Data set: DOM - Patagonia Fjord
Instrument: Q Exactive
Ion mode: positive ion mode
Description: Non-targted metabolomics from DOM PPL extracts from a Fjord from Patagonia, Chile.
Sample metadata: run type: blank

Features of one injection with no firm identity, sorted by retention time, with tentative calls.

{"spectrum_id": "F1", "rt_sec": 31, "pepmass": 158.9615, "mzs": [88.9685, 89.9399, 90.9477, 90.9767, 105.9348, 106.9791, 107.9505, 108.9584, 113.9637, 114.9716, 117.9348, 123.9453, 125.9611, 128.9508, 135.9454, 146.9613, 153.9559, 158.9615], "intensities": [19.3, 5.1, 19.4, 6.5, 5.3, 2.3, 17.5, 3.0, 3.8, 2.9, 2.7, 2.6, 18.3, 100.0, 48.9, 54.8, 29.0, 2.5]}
Reads as inorganic or metal-containing ion. Confidence 0.80.

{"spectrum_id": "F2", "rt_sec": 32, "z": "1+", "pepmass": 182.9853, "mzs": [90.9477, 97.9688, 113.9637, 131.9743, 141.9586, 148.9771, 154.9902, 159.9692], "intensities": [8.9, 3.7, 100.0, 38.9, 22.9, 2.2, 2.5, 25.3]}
Reads as inorganic or metal-containing ion. Confidence 0.80.

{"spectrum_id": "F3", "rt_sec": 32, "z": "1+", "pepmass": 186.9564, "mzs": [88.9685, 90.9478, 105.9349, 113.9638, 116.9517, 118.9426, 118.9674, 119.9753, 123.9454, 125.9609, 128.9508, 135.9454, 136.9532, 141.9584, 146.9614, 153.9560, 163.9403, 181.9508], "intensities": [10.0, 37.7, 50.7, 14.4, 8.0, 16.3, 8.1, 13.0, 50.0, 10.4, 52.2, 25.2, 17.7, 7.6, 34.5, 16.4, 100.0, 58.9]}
Reads as inorganic or metal-containing ion. Confidence 0.80.

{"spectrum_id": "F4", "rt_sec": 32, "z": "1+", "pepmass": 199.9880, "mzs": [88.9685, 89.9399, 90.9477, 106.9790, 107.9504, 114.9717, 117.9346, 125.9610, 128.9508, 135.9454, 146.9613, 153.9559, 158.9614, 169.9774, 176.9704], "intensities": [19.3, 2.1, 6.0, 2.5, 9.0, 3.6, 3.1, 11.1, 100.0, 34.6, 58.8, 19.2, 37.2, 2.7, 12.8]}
Reads as inorganic or metal-containing ion. Confidence 0.80.

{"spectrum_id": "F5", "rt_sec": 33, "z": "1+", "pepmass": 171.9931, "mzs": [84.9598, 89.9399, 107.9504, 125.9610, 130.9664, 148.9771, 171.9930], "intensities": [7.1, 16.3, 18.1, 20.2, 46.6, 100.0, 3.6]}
Reads as inorganic or metal-containing ion. Confidence 0.80.

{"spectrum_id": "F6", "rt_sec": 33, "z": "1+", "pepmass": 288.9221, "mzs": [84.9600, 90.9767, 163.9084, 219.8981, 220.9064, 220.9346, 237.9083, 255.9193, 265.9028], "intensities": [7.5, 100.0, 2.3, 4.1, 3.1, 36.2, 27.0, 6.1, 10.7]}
Reads as inorganic or metal-containing ion. Confidence 0.80.

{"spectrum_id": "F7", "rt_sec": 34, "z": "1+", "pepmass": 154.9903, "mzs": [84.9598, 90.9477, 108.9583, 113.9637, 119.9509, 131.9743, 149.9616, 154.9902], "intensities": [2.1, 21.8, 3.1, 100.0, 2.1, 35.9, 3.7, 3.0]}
Reads as inorganic or metal-containing ion. Confidence 0.80.

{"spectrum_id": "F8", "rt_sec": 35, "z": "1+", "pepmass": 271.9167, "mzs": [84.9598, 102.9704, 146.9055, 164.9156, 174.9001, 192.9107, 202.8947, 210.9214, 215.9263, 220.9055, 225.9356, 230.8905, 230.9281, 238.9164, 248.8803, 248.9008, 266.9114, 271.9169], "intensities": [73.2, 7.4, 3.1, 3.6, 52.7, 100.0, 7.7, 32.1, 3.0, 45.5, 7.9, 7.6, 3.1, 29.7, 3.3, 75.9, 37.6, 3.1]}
Reads as inorganic or metal-containing ion. Confidence 0.80.

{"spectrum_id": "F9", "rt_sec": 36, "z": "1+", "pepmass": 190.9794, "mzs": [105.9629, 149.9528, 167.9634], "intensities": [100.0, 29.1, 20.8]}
Reads as inorganic or metal-containing ion. Confidence 0.80.

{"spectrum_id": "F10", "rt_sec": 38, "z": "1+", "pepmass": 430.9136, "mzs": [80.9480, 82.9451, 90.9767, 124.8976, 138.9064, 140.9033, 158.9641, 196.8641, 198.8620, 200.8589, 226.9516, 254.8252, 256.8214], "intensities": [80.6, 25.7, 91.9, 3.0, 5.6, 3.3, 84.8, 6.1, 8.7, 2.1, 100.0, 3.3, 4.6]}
Reads as inorganic or metal-containing ion. Confidence 0.80.

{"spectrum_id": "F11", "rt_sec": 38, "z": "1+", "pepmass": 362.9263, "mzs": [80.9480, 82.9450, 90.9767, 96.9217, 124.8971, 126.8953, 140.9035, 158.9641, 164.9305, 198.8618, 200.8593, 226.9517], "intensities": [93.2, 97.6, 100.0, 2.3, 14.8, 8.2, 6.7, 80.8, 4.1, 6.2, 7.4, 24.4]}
Reads as inorganic or metal-containing ion. Confidence 0.80.

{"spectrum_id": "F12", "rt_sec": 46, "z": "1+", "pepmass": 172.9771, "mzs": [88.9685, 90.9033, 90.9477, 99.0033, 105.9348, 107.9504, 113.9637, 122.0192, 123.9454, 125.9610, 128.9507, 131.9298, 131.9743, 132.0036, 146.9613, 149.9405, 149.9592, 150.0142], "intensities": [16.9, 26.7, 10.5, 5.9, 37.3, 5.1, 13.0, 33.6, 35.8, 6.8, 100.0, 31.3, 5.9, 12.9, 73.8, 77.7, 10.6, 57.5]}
Reads as inorganic or metal-containing ion. Confidence 0.80.

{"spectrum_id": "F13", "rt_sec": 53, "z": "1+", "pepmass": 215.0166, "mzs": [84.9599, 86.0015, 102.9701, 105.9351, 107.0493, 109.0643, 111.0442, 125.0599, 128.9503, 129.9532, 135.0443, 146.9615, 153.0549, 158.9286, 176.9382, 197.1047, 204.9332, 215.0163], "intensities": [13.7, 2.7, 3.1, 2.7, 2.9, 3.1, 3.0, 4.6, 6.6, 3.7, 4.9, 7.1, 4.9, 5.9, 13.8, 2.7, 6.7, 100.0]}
Reads as inorganic or metal-containing ion. Confidence 0.65.

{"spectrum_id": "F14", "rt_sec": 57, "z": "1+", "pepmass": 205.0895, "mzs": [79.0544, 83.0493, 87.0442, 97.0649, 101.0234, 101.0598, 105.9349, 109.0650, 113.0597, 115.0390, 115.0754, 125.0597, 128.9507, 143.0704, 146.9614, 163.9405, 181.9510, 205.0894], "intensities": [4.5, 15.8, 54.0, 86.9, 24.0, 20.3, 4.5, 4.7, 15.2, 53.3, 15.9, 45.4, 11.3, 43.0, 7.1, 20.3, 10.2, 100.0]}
Best ion formula, uncertain: C9H17O3S+. This scan alone may not settle the call. Confidence 0.71.
Annotated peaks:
  205.0894 C9H17O3S+ (precursor)
  143.0704 C7H11O3+
  125.0597 C7H9O2+
  115.0754 C6H11O2+
  115.0390 C5H7O3+
  113.0597 C6H9O2+
  109.0650 C7H9O+
  101.0598 C5H9O2+
  101.0234 C4H5O3+
  97.0649 C6H9O+
  87.0442 C4H7O2+
  83.0493 C5H7O+
  79.0544 C6H7+

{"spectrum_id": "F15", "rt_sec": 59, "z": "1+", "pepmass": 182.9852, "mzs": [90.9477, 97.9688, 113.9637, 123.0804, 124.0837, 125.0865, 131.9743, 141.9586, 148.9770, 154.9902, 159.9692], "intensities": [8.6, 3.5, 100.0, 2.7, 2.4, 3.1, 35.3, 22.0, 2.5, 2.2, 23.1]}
Reads as inorganic or metal-containing ion. Confidence 0.80.

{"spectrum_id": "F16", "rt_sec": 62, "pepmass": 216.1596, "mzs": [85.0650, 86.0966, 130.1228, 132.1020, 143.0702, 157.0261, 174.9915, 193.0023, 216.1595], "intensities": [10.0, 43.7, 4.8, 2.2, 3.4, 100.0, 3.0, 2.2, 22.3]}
C11H22NO3+; most likely C11H21NO3 as [M+H]+. No structure assigned. Some main peaks are unassigned, so the spectrum may be mixed.

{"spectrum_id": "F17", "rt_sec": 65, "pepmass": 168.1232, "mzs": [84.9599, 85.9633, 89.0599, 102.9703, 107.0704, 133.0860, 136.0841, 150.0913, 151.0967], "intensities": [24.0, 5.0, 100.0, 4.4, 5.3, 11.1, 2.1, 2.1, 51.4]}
[M+NH4]+ of C6H14O4, probably Triethylene glycol, OCCOCCOCCO. Confidence 0.81.
Possible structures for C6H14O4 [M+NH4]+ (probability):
  Triethylene glycol, OCCOCCOCCO: 0.81
  not listed: 0.19
Annotated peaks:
  151.0967 C6H15O4+
  107.0704 C4H11O3+ (*OCCOCCO)
  89.0599 C4H9O2+ (*CCOCCO)

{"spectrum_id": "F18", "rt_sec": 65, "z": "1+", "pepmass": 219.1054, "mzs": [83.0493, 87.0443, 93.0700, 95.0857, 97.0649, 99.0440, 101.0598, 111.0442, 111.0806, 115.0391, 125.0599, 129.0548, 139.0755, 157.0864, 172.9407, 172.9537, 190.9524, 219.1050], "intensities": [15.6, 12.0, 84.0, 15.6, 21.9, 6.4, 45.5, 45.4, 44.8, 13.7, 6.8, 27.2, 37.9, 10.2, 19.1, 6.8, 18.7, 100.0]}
Best ion formula, uncertain: C10H19O3S+. This spectrum alone may not be enough to confirm it. Confidence 0.70.
Annotated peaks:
  219.1050 C10H19O3S+ (precursor)
  157.0864 C8H13O3+
  139.0755 C8H11O2+
  129.0548 C6H9O3+
  125.0599 C7H9O2+
  115.0391 C5H7O3+
  111.0806 C7H11O+
  111.0442 C6H7O2+
  101.0598 C5H9O2+
  99.0440 C5H7O2+
  97.0649 C6H9O+
  95.0857 C7H11+
  93.0700 C7H9+
  87.0443 C4H7O2+
  83.0493 C5H7O+

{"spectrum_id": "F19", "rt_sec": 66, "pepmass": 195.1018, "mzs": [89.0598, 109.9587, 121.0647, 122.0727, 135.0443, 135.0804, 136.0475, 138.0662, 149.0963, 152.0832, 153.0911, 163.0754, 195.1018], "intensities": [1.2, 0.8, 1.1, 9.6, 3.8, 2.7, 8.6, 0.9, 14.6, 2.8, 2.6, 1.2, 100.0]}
C11H15O3+; most likely C11H14O3 as [M+H]+. No structure assigned. Confidence 0.85.
Annotated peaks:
  195.1018 C11H15O3+ (precursor)
  163.0754 C10H11O2+
  153.0911 C9H13O2+
  152.0832 C9H12O2+•
  135.0443 C8H7O2+
  122.0727 C8H10O+•
  121.0647 C8H9O+

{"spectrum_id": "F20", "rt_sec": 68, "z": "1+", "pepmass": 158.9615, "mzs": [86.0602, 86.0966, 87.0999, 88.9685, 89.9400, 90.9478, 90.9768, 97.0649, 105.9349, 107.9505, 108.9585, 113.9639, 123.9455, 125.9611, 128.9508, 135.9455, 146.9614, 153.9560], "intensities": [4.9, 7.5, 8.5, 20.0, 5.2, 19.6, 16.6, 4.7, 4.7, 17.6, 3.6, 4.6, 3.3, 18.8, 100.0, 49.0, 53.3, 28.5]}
Reads as inorganic or metal-containing ion. Confidence 0.80.

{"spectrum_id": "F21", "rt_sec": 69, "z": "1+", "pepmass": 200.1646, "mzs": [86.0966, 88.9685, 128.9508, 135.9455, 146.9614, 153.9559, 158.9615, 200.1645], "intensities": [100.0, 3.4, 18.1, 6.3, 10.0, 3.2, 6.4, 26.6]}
C11H22NO2+; most likely C11H21NO2 as [M+H]+. No structure assigned. This scan alone may not settle the call. Confidence 0.70.
Annotated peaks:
  200.1645 C11H22NO2+ (precursor)
  86.0966 C5H12N+

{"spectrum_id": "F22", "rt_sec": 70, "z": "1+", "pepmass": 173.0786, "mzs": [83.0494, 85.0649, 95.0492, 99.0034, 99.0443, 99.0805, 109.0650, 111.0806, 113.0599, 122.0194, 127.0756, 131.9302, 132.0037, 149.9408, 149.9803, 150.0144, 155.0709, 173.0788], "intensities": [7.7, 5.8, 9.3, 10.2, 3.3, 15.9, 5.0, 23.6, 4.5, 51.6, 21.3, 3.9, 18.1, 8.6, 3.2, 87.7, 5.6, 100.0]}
Best ion formula, uncertain: C6H14NaO4+. Some main peaks are unassigned, so the spectrum may be mixed.

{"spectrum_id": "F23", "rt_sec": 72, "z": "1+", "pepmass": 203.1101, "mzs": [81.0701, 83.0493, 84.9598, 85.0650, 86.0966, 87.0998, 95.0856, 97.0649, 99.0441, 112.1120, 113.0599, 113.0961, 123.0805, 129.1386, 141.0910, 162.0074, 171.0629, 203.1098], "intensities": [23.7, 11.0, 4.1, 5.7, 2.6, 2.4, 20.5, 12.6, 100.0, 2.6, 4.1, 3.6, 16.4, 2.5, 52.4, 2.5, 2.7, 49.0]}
Best ion formula, uncertain: C10H19O2S+. Confidence 0.82.
Annotated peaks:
  203.1098 C10H19O2S+ (precursor)
  141.0910 C8H13O2+
  113.0599 C6H9O2+
  99.0441 C5H7O2+
  97.0649 C6H9O+
  95.0856 C7H11+
  85.0650 C5H9O+
  83.0493 C5H7O+
  81.0701 C6H9+

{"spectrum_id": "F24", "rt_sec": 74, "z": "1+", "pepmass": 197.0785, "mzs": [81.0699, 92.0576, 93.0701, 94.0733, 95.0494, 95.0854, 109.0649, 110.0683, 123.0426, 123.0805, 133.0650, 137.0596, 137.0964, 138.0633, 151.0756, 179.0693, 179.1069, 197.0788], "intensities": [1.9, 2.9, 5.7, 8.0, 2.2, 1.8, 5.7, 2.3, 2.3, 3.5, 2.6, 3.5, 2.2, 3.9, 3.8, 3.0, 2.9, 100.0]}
Ion formula C8H14NaO4+; adduct and structure open. Another ion of the same compound would help confirm this.

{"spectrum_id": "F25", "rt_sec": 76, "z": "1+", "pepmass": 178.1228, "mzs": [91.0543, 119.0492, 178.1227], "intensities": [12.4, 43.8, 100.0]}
Ion formula C11H16NO+; adduct and structure open. Confidence 1.00.
Annotated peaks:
  178.1227 C11H16NO+ (precursor)
  119.0492 C8H7O+
  91.0543 C7H7+
